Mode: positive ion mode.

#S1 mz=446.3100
strong (>30%): 114.091 118.086 150.059 156.102 [C8H14NO2+] 160.097 [C7H14NO3+] 180.102 [C10H14NO2+] 273.221 428.317
medium (5-30%): 67.055 [C5H7+] 81.070 [C6H9+] 83.086 [C6H11+] 84.081 86.097 93.070 [C7H9+] 95.086 [C7H11+] 102.055 104.053 107.086 [C8H11+] 109.101 [C8H13+] 119.085 [C9H11+] 121.101 123.080 [C8H11O+] 124.076 125.096 [C8H13O+] 126.091 133.032 133.101 [C10H13+] 145.102 [C11H13+] 147.117 [C11H15+] 159.117 [C12H15+] 161.133 [C12H17+] 166.086 [C9H12NO2+] 168.102 [C9H14NO2+] 255.211 303.170 322.201
Which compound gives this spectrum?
Tentative composition C23H44NO7+. A better scan would help confirm this. RT 3.5 min.

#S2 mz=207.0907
strong (>30%): 207.092 [C14H11N2+ (precursor)]
medium (5-30%): 180.081 [C13H10N+ loss of HCN]
weak (<5%): 84.960 149.096 153.070 [C12H9+ loss of C2H2N2] 160.079 162.054 179.072 190.065 [C14H8N+ loss of NH3] 191.073 [C14H9N+•] 192.068 [C13H8N2+•] 196.076 205.076
What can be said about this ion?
Ion C14H11N2+, likely [M+H]+ of C14H10N2; structure open. RT 3.5 min.
Structure candidates for C14H10N2 [M+H]+, most likely first: Phenanthrene-9,10-diimine, N=C1C(=N)c2ccccc2-c2ccccc21 (0.24) | C1=CNC2=C(N1)c1cccc3cccc2c13 (0.09) | something else (0.67)

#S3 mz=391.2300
strong (>30%): 83.086 [C6H11+] 97.101 [C7H13+] 111.081 [C7H11O+] 125.096 [C8H13O+] 149.023 [C8H5O3+] 175.097 [C8H15O4+] 189.112 [C9H17O4+] 207.092 235.098 245.138 [C12H21O5+] 373.223 [C19H33O7+ loss of H2O]
medium (5-30%): 55.055 [C4H7+] 67.055 [C5H7+] 69.070 [C5H9+] 71.086 [C5H11+] 79.054 [C6H7+] 81.070 [C6H9+] 93.070 [C7H9+] 95.086 [C7H11+] 107.086 [C8H11+] 129.091 [C7H13O2+] 143.107 [C8H15O2+] 153.070 [C12H9+] 157.086 [C8H13O3+] 171.102 [C9H15O3+] 178.077 180.081 190.065 203.128 [C10H19O4+] 206.084 208.095 213.112 [C11H17O4+] 217.143 [C11H21O4+] 227.128 [C12H19O4+] 231.123 [C11H19O5+] 355.212 [C19H31O6+ loss of 2 H2O]
Identity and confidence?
Tentative composition C19H35O8+. A better scan would help confirm this. RT 3.6 min.

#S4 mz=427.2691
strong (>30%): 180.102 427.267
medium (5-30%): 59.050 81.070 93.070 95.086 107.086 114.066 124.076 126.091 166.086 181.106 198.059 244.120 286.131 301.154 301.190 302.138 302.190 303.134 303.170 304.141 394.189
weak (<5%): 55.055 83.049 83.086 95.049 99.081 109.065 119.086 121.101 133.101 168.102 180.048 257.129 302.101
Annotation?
Low-mass fragments fit 133.101 C10H13+, 119.086 C9H11+, 107.086 C8H11+, 95.086 C7H11+, 93.070 C7H9+, 83.086 C6H11+, 81.070 C6H9+, 59.050 C3H7O+, 55.055 C4H7+. RT 3.6 min.

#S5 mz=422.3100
strong (>30%): 109.101 [C8H13+] 173.117 [C9H17O3+] 207.092 229.144 [C12H21O4+]
medium (5-30%): 55.055 [C4H7+] 67.055 [C5H7+] 69.070 [C5H9+] 81.070 [C6H9+] 83.086 [C6H11+] 93.070 [C7H9+] 95.086 [C7H11+] 97.101 [C7H13+] 99.080 [C6H11O+] 105.070 [C8H9+] 107.086 [C8H11+] 111.080 [C7H11O+] 119.086 [C9H11+] 121.101 125.096 [C8H13O+] 133.101 [C10H13+] 135.117 [C10H15+] 137.096 [C9H13O+] 149.133 [C11H17+] 155.107 [C9H15O2+] 159.117 [C12H15+] 177.127 [C12H17O+] 180.102 [C10H14NO2+] 192.081 195.138 [C12H19O2+] 208.095 227.128 [C12H19O4+] 235.098 269.175 277.216 [C18H29O2+] 351.255 [C21H35O4+ loss of H9NO3] 369.266
Identity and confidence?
Probably MG 18:1;O3, C21H40O7, as [M+NH4]+. RT 3.6 min.

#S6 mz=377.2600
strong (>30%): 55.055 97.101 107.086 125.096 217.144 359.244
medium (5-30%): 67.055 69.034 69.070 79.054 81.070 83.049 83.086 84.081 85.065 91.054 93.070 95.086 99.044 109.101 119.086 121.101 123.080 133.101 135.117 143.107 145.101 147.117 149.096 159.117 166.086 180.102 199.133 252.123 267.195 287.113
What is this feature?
Low-mass fragments fit 159.117 C12H15+, 147.117 C11H15+, 145.101 C11H13+, 135.117 C10H15+, 133.101 C10H13+, 119.086 C9H11+, 109.101 C8H13+, 107.086 C8H11+, 97.101 C7H13+, 95.086 C7H11+, 93.070 C7H9+, 91.054 C7H7+, 84.081 C5H10N+, 83.086 C6H11+, 83.049 C5H7O+, 81.070 C6H9+, 79.054 C6H7+, 69.070 C5H9+, 69.034 C4H5O+, 67.055 C5H7+, 55.055 C4H7+. RT 3.6 min.

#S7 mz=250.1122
strong (>30%): 86.097 [C5H12N+] 182.050 [C6H8N5S+ loss of C5H8] 250.112 [C11H16N5S+ (precursor)]
medium (5-30%): 69.070 [C5H9+] 91.054 [C7H7+] 132.102 194.050 [C7H8N5S+ loss of C4H8] 204.138
weak (<5%): 120.081 134.046 165.023
Which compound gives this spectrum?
Tentatively N-(3-methylbut-2-enyl)-2-methylsulfanyl-7H-purin-6-amine, CSc1nc(NCC=C(C)C)c2[nH]cnc2n1 (C11H15N5S, [M+H]+). RT 3.6 min.
Structure candidates for C11H15N5S [M+H]+, most likely first: N-(3-methylbut-2-enyl)-2-methylsulfanyl-7H-purin-6-amine, CSc1nc(NCC=C(C)C)c2[nH]cnc2n1 (0.58) | something else (0.42)

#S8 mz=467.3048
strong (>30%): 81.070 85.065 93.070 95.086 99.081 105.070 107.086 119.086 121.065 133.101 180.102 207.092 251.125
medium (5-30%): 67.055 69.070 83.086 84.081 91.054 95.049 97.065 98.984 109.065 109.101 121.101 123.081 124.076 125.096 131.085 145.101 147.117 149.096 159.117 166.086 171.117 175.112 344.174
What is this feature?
Low-mass fragments fit 171.117 C13H15+, 159.117 C12H15+, 149.096 C10H13O+, 147.117 C11H15+, 145.101 C11H13+, 133.101 C10H13+, 131.085 C10H11+, 124.076 C7H10NO+, 119.086 C9H11+, 109.101 C8H13+, 107.086 C8H11+, 105.070 C8H9+, 95.086 C7H11+, 93.070 C7H9+, 91.054 C7H7+, 84.081 C5H10N+, 83.086 C6H11+, 81.070 C6H9+, 69.070 C5H9+, 67.055 C5H7+. Ranked ion formulas (unconfirmed): C24H43N4O3S+, score 0.09. RT 3.6 min.

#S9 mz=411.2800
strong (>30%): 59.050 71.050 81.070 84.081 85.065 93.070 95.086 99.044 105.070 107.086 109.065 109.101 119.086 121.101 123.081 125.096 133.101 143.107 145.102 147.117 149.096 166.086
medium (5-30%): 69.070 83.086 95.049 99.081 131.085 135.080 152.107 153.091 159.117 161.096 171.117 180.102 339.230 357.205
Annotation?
Low-mass fragments fit 171.117 C13H15+, 159.117 C12H15+, 149.096 C10H13O+, 147.117 C11H15+, 145.102 C11H13+, 133.101 C10H13+, 131.085 C10H11+, 119.086 C9H11+, 109.101 C8H13+, 107.086 C8H11+, 105.070 C8H9+, 95.086 C7H11+, 93.070 C7H9+, 84.081 C5H10N+, 83.086 C6H11+, 81.070 C6H9+, 71.050 C4H7O+, 69.070 C5H9+, 59.050 C3H7O+. RT 3.6 min.

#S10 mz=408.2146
strong (>30%): 207.092 [C14H11N2+] 235.098 [C14H11N4+]
medium (5-30%): 81.070 [C6H9+] 180.081 [C13H10N+] 190.065 [C14H8N+] 206.084 208.095 236.101 355.263 391.188 [C21H23N6O2+ loss of NH3]
weak (<5%): 83.086 84.081 85.065 93.070 95.085 [C7H11+] 96.044 99.080 105.070 107.086 109.101 119.086 121.101 124.076 125.096 133.101 145.101 147.117 153.070 159.117 166.087 178.077 180.102 191.072 192.068 353.248 371.260
What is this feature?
Ion C21H26N7O2+, likely [M+NH4]+ of C21H22N6O2; structure open. RT 3.6 min.

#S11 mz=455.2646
strong (>30%): 165.102 [C9H13N2O+] 180.102 [C10H14NO2+] 303.170 [C17H23N2O3+]
medium (5-30%): 123.092 [C7H11N2+] 124.076 [C7H10NO+] 330.181 [C18H24N3O3+]
weak (<5%): 166.106 181.105 207.092 288.171 289.154 304.173
Which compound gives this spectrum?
Ion C25H35N4O4+, likely [M+H]+ of C25H34N4O4; structure open. RT 3.6 min.

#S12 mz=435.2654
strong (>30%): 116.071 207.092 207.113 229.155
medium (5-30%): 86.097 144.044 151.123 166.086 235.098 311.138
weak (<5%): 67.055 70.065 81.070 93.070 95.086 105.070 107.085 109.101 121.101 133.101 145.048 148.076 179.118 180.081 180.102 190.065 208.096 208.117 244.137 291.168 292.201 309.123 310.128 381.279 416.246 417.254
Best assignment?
Low-mass fragments fit 151.123 C9H15N2+, 116.071 C5H10NO2+, 86.097 C5H12N+. Ranked ion formulas (unconfirmed): C27H35N2O3+, score 0.48. RT 3.6 min.

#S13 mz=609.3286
strong (>30%): 180.102 [C10H14NO2+] 303.170 [C17H23N2O3+]
medium (5-30%): 124.076 [C7H10NO+] 164.071 [C9H10NO2+] 182.081 [C9H12NO3+] 484.244 [C26H34N3O6+]
weak (<5%): 181.105 287.139 [C16H19N2O3+] 304.173 317.149
What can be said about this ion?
Ion C33H45N4O7+, likely [M+H]+ of C33H44N4O7; structure open. Class: Tetrapyrroles and derivatives. RT 3.6 min.
Structure candidates for C33H44N4O7 [M+H]+, most likely first: CCC1=C(C)C(Cc2[nH]c(Cc3[nH]c(CC4NC(=O)C(C)=C4CCO)c(C)c3CCC(=O)O)c(CCC(=O)O)c2C)NC1=O (0.30) | CC=C1C(=O)NC(Cc2[nH]c(Cc3[nH]c(=CC4NC(=O)C(C)C4CC)c(=CO)c3CCC(=O)O)c(CCC(=O)O)c2C)C1C (0.04) | CCC1C(=O)NC(Cc2[nH]c(Cc3[nH]c(C=C4NC(=O)C(C)C4CC)c(C)c3CCC(=O)O)c(CCC(=O)O)c2C)C1=CO (0.04) | something else (0.62)

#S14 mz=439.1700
strong (>30%): 207.092 [C14H11N2+]
medium (5-30%): 130.065 [C9H8N+] 166.086 169.053 180.081 [C13H10N+] 180.102 190.065 [C14H8N+] 192.081 [C14H10N+] 206.084 208.095 223.087 235.098 [C14H11N4+] 258.102 [C17H12N3+] 314.138 339.161 [C22H19N4+] 375.137 403.144
weak (<5%): 81.070 95.086 107.049 108.044 124.076 146.060 168.066 168.102 178.078 187.063 189.061 196.076 205.076 255.150 322.133 360.126 418.212 421.155
Annotation?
Tentative composition C25H23N6S+. RT 3.7 min.

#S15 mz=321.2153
strong (>30%): 136.112 [C9H14N+] 196.133 [C11H18NO2+]
medium (5-30%): 126.091 [C7H12NO+] 178.123 [C11H16NO+] 261.196 [C16H25N2O+ loss of C2H4O2] 321.217 [C18H29N2O3+ (precursor)]
weak (<5%): 55.055 83.086 [C6H11+] 119.086 197.136
Identity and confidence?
Tentative composition C18H29N2O3+. RT 3.7 min.

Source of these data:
Species: Homo sapiens
Instrument: Q Exactive
Study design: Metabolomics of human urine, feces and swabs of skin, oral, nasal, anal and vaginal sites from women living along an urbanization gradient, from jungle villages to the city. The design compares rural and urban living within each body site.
Run details: material: feces; extract: ethanol-water (9:1); method: C18 positive ESI, Q Exactive; clinical group: healthy
Project: Amerindians UrbanizationGradient
Tags: feces, urine, skin, urban
